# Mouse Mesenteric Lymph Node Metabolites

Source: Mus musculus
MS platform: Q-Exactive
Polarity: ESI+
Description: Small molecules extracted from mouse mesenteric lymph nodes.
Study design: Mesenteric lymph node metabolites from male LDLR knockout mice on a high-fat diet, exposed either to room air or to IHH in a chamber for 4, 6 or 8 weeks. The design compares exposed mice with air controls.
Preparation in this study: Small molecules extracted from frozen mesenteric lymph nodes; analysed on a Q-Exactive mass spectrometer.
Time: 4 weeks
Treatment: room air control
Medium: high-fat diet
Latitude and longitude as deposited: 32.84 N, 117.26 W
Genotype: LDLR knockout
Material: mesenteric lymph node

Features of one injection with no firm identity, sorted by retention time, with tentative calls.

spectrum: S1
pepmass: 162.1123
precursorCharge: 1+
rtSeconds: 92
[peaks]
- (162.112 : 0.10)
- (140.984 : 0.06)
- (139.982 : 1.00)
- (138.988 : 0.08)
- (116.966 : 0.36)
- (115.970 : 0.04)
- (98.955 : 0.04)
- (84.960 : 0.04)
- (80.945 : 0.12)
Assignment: The ion is C7H16NO3+. Some main peaks are unassigned, so the spectrum may be mixed.

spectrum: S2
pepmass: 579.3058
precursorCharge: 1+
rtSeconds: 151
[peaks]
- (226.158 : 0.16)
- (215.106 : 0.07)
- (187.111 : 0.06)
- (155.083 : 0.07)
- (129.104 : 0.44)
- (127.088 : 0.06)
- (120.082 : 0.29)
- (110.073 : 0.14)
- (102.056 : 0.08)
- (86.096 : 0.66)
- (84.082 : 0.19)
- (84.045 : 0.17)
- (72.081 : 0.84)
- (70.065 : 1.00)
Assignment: Low-mass fragments fit 102.056 C4H8NO2+, 86.096 C5H12N+, 84.082 C5H10N+, 84.045 C4H6NO+, 72.081 C4H10N+, 70.065 C4H8N+.

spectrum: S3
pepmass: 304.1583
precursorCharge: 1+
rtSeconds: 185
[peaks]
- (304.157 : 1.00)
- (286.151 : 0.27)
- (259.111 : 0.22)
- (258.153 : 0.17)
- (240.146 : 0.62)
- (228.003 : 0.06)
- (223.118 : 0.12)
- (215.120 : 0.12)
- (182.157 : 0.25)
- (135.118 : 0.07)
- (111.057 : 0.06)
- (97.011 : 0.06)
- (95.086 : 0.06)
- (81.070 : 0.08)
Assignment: The ion is C14H26NO4S+. A better scan would help confirm this.

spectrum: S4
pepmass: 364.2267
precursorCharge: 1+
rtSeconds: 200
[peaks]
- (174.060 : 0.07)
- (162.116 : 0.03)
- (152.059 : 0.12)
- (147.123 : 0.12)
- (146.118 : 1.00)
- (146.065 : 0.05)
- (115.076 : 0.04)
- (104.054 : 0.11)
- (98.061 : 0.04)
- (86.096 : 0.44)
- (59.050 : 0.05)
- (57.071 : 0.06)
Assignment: Low-mass fragments fit 86.096 C5H12N+, 57.071 C4H9+.

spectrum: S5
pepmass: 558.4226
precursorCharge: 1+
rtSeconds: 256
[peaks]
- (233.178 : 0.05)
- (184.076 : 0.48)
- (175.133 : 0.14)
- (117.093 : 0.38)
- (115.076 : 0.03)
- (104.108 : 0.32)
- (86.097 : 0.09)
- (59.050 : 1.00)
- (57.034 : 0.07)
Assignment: Low-mass fragments fit 104.108 C5H14NO+, 86.097 C5H12N+, 59.050 C3H7O+, 57.034 C3H5O+.

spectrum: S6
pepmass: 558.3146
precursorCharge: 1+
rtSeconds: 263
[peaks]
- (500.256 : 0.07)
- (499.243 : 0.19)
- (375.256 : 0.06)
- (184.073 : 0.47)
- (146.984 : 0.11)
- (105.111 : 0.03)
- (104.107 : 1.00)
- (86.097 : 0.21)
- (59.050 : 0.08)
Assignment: Precursor loses C3H9N to 499.243. Low-mass fragments fit 104.107 C5H14NO+, 86.097 C5H12N+, 59.050 C3H7O+.

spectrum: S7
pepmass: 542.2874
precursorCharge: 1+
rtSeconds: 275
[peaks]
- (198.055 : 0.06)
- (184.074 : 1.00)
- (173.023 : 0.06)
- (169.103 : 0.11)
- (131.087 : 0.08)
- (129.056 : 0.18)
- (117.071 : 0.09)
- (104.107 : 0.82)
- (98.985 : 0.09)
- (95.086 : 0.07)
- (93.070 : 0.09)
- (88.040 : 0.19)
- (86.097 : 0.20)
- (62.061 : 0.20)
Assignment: Low-mass fragments fit 131.087 C10H11+, 117.071 C9H9+, 104.107 C5H14NO+, 95.086 C7H11+, 93.070 C7H9+, 88.040 C3H6NO2+, 86.097 C5H12N+, 62.061 C2H8NO+.

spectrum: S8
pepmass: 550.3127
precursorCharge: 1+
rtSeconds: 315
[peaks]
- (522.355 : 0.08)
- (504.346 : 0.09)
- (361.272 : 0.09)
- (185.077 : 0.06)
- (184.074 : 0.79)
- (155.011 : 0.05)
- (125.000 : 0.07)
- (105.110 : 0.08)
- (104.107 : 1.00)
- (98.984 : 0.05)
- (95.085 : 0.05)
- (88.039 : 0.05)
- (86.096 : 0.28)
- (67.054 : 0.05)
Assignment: Likely the lipid LPS 20:2 (C26H48NO9P, [M+H]+). Estimated probability 0.72.
Peaks:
- 67.054 C5H7+
- 86.096 C5H12N+
- 88.039 C3H6NO2+
- 95.085 C7H11+
- 98.984 H4O4P+
- 104.107 C5H14NO+
- 125.000 C2H6O4P+
- 155.011 C3H8O5P+
- 184.074 C5H15NO4P+
- 361.272 C23H37O3+ (C3H12NO6P lost)

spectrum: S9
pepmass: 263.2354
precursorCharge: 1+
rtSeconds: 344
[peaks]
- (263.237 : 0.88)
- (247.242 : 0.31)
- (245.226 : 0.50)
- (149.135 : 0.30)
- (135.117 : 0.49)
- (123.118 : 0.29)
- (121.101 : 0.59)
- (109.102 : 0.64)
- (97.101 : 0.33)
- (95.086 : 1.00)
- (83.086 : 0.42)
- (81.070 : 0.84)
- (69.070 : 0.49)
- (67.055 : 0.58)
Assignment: Best ion formula, uncertain: C18H31O+. Likely class: Fatty Acyls. Estimated probability 0.76.
Peaks:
- 67.055 C5H7+ (C13H24O lost)
- 69.070 C5H9+ (C13H22O lost)
- 81.070 C6H9+ (C12H22O lost)
- 83.086 C6H11+ (C12H20O lost)
- 95.086 C7H11+ (C11H20O lost)
- 97.101 C7H13+ (C11H18O lost)
- 121.101 C9H13+ (C9H18O lost)
- 135.117 C10H15+ (C8H16O lost)
- 245.226 C18H29+ (H2O lost)
- 263.237 C18H31O+ (precursor)

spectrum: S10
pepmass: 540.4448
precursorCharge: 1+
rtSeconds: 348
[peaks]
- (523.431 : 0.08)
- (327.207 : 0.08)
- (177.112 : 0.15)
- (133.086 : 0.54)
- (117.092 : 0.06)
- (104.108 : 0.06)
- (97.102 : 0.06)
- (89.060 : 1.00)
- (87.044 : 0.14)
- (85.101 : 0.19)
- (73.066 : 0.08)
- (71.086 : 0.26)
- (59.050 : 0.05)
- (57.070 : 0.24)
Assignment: Likely formula C28H58O8 ([M+NH4]+, ion C28H62NO8+). Likely class: Organooxygen compounds. A better scan would help confirm this. Estimated probability 0.87.
Peaks:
- 57.070 C4H9+
- 59.050 C3H7O+
- 71.086 C5H11+
- 73.066 C4H9O+
- 85.101 C6H13+
- 87.044 C4H7O2+
- 97.102 C7H13+
- 117.092 C6H13O2+
Structure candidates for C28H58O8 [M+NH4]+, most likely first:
- CCCCCCCCCCCCCCOCCOCCOCCOCCOCCOCCOCCO, p=0.39
- none of these, p=0.61

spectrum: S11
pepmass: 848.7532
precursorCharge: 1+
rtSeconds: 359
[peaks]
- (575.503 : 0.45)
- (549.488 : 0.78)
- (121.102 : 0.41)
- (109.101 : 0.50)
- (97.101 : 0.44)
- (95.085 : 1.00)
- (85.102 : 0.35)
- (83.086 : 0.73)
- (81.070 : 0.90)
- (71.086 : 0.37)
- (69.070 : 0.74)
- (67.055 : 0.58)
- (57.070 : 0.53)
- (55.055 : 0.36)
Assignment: Low-mass fragments fit 121.102 C9H13+, 109.101 C8H13+, 97.101 C7H13+, 95.085 C7H11+, 85.102 C6H13+, 83.086 C6H11+, 81.070 C6H9+, 71.086 C5H11+, 69.070 C5H9+, 67.055 C5H7+, 57.070 C4H9+, 55.055 C4H7+.

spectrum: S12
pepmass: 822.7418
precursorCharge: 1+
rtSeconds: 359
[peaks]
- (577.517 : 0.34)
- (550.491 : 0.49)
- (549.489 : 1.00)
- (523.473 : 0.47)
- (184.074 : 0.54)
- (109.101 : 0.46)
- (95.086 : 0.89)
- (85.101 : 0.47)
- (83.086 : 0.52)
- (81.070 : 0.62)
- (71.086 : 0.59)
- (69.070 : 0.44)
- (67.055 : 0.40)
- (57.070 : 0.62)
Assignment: Low-mass fragments fit 109.101 C8H13+, 95.086 C7H11+, 85.101 C6H13+, 83.086 C6H11+, 81.070 C6H9+, 71.086 C5H11+, 69.070 C5H9+, 67.055 C5H7+, 57.070 C4H9+.

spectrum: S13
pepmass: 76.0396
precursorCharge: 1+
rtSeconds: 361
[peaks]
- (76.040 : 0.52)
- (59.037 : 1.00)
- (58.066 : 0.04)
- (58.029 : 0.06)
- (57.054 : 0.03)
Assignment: Best ion formula, uncertain: C2H6NO2+. Estimated probability 0.67.
Peaks:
- 58.029 C2H4NO+ (H2O lost)
- 76.040 C2H6NO2+ (precursor)
Structure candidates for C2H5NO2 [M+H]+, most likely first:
- N,N-dihydroxyethenamine, C=CN(O)O, p=0.11
- Glycine, NCC(=O)O, p=0.08
- Nitroethane, CC[N+](=O)[O-], p=0.06
- 2-hydroxyacetamide, NC(=O)CO, p=0.05
- Acetohydroxamic acid, CC(=O)NO, p=0.04
- none of these, p=0.66

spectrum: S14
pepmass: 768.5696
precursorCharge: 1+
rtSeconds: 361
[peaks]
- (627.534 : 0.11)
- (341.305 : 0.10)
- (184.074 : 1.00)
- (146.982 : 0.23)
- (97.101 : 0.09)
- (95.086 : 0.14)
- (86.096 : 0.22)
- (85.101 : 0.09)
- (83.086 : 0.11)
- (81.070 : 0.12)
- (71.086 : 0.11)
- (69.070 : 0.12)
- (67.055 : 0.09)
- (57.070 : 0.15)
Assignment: Low-mass fragments fit 97.101 C7H13+, 95.086 C7H11+, 86.096 C5H12N+, 85.101 C6H13+, 83.086 C6H11+, 81.070 C6H9+, 71.086 C5H11+, 69.070 C5H9+, 67.055 C5H7+, 57.070 C4H9+.

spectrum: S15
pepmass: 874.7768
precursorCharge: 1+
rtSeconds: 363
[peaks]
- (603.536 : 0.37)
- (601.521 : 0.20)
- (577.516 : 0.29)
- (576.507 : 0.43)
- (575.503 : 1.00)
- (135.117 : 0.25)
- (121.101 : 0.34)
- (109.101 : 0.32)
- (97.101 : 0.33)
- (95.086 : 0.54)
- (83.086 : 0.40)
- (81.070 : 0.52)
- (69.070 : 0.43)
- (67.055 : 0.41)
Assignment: Low-mass fragments fit 135.117 C10H15+, 121.101 C9H13+, 109.101 C8H13+, 97.101 C7H13+, 95.086 C7H11+, 83.086 C6H11+, 81.070 C6H9+, 69.070 C5H9+, 67.055 C5H7+.

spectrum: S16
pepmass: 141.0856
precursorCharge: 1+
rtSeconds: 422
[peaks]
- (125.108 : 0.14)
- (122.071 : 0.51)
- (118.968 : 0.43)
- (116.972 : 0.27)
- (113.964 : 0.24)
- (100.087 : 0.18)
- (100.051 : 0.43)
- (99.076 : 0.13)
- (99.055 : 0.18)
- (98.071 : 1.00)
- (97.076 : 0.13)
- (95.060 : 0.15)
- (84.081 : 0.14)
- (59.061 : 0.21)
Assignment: Likely formula C6H9N3O ([M+H]+, ion C6H10N3O+). The selected precursor is its M+1 isotope peak. Estimated probability 0.73.

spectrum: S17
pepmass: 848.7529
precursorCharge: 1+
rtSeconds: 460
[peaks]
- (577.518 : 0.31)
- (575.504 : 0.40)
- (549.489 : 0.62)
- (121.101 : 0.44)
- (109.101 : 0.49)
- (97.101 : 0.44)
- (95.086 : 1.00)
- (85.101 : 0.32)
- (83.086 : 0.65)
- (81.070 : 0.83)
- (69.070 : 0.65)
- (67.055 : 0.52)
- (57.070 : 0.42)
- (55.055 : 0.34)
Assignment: Low-mass fragments fit 121.101 C9H13+, 109.101 C8H13+, 97.101 C7H13+, 95.086 C7H11+, 85.101 C6H13+, 83.086 C6H11+, 81.070 C6H9+, 69.070 C5H9+, 67.055 C5H7+, 57.070 C4H9+, 55.055 C4H7+.

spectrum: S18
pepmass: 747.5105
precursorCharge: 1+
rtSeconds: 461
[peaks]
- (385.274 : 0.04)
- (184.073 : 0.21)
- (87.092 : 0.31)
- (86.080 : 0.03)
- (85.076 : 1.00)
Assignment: Low-mass fragments fit 87.092 C4H11N2+, 85.076 C4H9N2+.

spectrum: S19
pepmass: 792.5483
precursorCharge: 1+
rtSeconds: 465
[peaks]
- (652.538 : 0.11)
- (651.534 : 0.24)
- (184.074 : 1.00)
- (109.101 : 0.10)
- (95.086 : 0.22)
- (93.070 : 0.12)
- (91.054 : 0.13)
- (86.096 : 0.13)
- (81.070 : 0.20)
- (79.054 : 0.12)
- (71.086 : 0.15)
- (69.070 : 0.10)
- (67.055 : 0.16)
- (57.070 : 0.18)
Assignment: Best ion formula, uncertain: C45H79NO8P+. Likely class: Glycerophospholipids. Estimated probability 0.85.
Peaks:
- 57.070 C4H9+
- 67.055 C5H7+
- 69.070 C5H9+
- 71.086 C5H11+
- 79.054 C6H7+
- 81.070 C6H9+
- 86.096 C5H12N+
- 91.054 C7H7+
- 93.070 C7H9+
- 95.086 C7H11+
- 109.101 C8H13+
- 184.074 C5H15NO4P+
- 651.534 C43H71O4+ (C2H8NO4P lost)

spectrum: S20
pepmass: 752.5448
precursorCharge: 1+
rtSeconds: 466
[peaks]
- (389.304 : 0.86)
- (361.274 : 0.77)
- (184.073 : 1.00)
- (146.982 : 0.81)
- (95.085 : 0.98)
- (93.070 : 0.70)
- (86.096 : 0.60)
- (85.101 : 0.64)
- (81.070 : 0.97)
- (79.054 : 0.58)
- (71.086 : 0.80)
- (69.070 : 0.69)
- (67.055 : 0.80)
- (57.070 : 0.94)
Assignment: Low-mass fragments fit 95.085 C7H11+, 93.070 C7H9+, 86.096 C5H12N+, 85.101 C6H13+, 81.070 C6H9+, 79.054 C6H7+, 71.086 C5H11+, 69.070 C5H9+, 67.055 C5H7+, 57.070 C4H9+. Ranked ion formulas (unconfirmed): C46H74NO7+ (score 0.11, explains 95%).
